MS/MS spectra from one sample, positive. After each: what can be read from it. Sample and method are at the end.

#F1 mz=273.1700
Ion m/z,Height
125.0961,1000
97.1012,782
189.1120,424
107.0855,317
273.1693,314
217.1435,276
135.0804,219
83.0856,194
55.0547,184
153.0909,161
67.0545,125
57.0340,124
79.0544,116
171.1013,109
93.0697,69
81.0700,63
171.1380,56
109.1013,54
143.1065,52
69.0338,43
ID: C14H25O5+; most likely C14H24O5 as [M+H]+. No structure assigned. (p = 0.83). RT 4.2 min.
Peak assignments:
55.0547 C4H7+
57.0340 C3H5O+
67.0545 C5H7+
69.0338 C4H5O+
79.0544 C6H7+
81.0700 C6H9+
83.0856 C6H11+
93.0697 C7H9+
97.1012 C7H13+
107.0855 C8H11+
109.1013 C8H13+
125.0961 C8H13O+
135.0804 C9H11O+
143.1065 C8H15O2+
153.0909 C9H13O2+
171.1013 C9H15O3+
171.1380 C10H19O2+
189.1120 C9H17O4+
217.1435 C11H21O4+
273.1693 C14H25O5+ precursor

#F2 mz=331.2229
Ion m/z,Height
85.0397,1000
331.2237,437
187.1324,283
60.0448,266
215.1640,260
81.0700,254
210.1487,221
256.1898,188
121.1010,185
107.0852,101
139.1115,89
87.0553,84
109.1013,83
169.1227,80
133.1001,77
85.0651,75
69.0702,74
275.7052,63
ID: Tentative formulas, best first: C16H31N2O5+ (92% of fragment height). The first would be C16H30N2O5 as [M+H]+. Under C16H31N2O5+: fragments: 256.1898 C14H26NO3+, 215.1640 C12H23O3+, 210.1487 C12H20NO2+, 187.1324 C10H19O3+, 169.1227 C10H17O2+, 139.1115 C9H15O+, 121.1010 C9H13+, 109.1013 C8H13+, 107.0852 C8H11+, 87.0553 C3H7N2O+, 85.0651 C5H9O+, 85.0397 C3H5N2O+, 81.0700 C6H9+, 69.0702 C5H9+, 60.0448 C2H6NO+. Mass differences fit C2H5NO2 to 256.1898. RT 4.2 min.

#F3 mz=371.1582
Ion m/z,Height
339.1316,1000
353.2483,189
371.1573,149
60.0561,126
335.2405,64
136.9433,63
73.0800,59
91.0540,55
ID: C18H24N2NaO5+; most likely C18H24N2O5 as [M+Na]+. No structure assigned. Another ion of the same compound would help confirm this. (p = 0.76). RT 4.2 min.
Peak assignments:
91.0540 C7H7+
339.1316 C17H20N2NaO4+
371.1573 C18H24N2NaO5+ precursor

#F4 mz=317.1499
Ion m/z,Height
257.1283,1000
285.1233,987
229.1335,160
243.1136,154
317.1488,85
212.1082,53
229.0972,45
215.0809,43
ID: C17H21N2O4+; most likely C17H20N2O4 as [M+H]+. No structure assigned. (p = 0.83). RT 4.2 min.
Peak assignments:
215.0809 C12H11N2O2+
229.0972 C13H13N2O2+
229.1335 C14H17N2O+
243.1136 C14H15N2O2+
257.1283 C15H17N2O2+
285.1233 C16H17N2O3+
317.1488 C17H21N2O4+ precursor

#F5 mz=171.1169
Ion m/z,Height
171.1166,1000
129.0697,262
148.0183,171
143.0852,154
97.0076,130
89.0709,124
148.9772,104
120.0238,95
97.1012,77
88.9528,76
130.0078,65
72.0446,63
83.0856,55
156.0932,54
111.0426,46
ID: Ion formula C13H15+; adduct and structure open. This scan alone may not settle the call. RT 4.0 min.

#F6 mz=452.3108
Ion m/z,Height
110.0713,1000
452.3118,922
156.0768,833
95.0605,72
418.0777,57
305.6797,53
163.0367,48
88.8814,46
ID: C24H42N3O5+; most likely C24H41N3O5 as [M+H]+. No structure assigned. This scan alone may not settle the call. (p = 0.74). RT 3.9 min.
Ranked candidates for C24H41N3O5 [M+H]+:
9% O=C(O)CCCCCCCCCCCCCCCCC(=O)NC(Cc1cnc[nH]1)C(=O)O (in silico)
5% O=C(CCCCCCCC1OC1CCCCCCCCO)NC(Cc1cnc[nH]1)C(=O)O (in silico)
86% not listed
Peak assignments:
95.0605 C5H7N2+
110.0713 C5H8N3+
156.0768 C6H10N3O2+
452.3118 C24H42N3O5+ precursor

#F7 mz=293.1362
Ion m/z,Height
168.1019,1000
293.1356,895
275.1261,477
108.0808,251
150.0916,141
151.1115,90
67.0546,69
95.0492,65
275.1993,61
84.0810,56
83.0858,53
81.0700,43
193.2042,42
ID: Best ion formula, uncertain: C14H22NaO5+. This scan alone may not settle the call. RT 4.0 min.

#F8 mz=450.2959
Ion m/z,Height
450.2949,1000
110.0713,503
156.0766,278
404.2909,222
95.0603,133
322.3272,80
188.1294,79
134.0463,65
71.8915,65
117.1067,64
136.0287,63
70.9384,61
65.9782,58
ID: C24H40N3O5+; most likely C24H39N3O5 as [M+H]+. No structure assigned. This scan alone may not settle the call. (p = 0.73). RT 3.9 min.
Peak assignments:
95.0603 C5H7N2+
110.0713 C5H8N3+
156.0766 C6H10N3O2+
404.2909 C23H38N3O3+
450.2949 C24H40N3O5+ precursor

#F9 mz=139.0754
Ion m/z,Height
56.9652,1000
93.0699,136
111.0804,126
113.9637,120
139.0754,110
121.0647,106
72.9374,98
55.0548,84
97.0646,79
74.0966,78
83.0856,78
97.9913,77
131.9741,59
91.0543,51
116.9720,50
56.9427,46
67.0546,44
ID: Ion formula C8H11O2+; adduct and structure open. Some main peaks are unassigned, so the spectrum may be mixed. RT 4.1 min.

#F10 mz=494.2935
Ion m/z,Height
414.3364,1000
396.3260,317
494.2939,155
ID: C27H44NO5S+; most likely C27H43NO5S as [M+H]+. No structure assigned. (p = 0.76). RT 3.9 min.
Ranked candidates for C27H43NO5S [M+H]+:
10% CC1CCC2C(C)C3CCC4C(CC5C4CC(=O)C4CC(OS(=O)(=O)O)CCC45C)C3CN2C1 (in silico)
3% CC1CCC2C(C)C3CCC4C(CC5C4CC(OS(=O)(=O)O)C4CC(=O)CCC45C)C3CN2C1 (in silico)
87% not listed
Peak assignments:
396.3260 C27H42NO+
414.3364 C27H44NO2+
494.2939 C27H44NO5S+ precursor

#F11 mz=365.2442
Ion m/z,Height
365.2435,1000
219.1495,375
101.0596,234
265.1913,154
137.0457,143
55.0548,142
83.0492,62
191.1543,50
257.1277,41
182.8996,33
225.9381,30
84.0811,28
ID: Best ion formula, uncertain: C20H33N2O4+. This scan alone may not settle the call. (p = 0.72). RT 4.0 min.
Peak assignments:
55.0548 C4H7+
83.0492 C5H7O+
84.0811 C5H10N+
101.0596 C5H9O2+
191.1543 C12H19N2+
219.1495 C13H19N2O+
265.1913 C15H25N2O2+
365.2435 C20H33N2O4+ precursor

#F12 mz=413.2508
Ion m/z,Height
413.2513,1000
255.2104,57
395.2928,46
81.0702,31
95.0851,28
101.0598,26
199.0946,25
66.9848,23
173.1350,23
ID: Best ion formula, uncertain: C20H38NaO7+. Another ion of the same compound would help confirm this. (p = 0.75). RT 4.0 min.
Peak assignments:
81.0702 C6H9+
95.0851 C7H11+
101.0598 C5H9O2+
199.0946 C8H16NaO4+
255.2104 C19H27+
413.2513 C20H38NaO7+ precursor

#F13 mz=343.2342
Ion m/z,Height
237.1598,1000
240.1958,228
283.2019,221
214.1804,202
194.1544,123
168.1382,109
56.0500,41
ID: Tentative formulas, best first: C16H31N4O4+ (91% of fragment height). Small ions: 168.1382 C10H18NO+. RT 4.2 min.

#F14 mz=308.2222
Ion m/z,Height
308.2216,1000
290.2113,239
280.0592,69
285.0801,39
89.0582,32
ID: C18H30NO3+; most likely C18H29NO3 as [M+H]+. No structure assigned. (p = 0.77). RT 4.0 min.
Ranked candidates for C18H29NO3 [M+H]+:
23% O=C(O)CC1(CN2CC3(CCCCC3)CC2=O)CCCCC1
77% not listed
Peak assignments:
290.2113 C18H28NO2+
308.2216 C18H30NO3+ precursor

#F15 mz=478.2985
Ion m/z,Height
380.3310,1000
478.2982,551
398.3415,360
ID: Best ion formula, uncertain: C27H44NO4S+. (p = 0.69). RT 4.2 min.
Peak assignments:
380.3310 C27H42N+
398.3415 C27H44NO+
478.2982 C27H44NO4S+ precursor

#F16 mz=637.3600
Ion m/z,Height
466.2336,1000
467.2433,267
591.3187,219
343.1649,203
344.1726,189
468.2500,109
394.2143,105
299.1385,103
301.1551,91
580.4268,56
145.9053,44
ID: Best ion formula, uncertain: C35H49N4O7+. (p = 0.69). RT 4.0 min.
Peak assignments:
299.1385 C17H19N2O3+
301.1551 C17H21N2O3+
343.1649 C19H23N2O4+
344.1726 C19H24N2O4+•
394.2143 C25H30O4+•
466.2336 C26H32N3O5+
467.2433 C28H35O6+
468.2500 C26H34N3O5+
591.3187 C33H43N4O6+

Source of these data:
Source given for the study: environmental samples
Acquired on: Q Exactive
Preparation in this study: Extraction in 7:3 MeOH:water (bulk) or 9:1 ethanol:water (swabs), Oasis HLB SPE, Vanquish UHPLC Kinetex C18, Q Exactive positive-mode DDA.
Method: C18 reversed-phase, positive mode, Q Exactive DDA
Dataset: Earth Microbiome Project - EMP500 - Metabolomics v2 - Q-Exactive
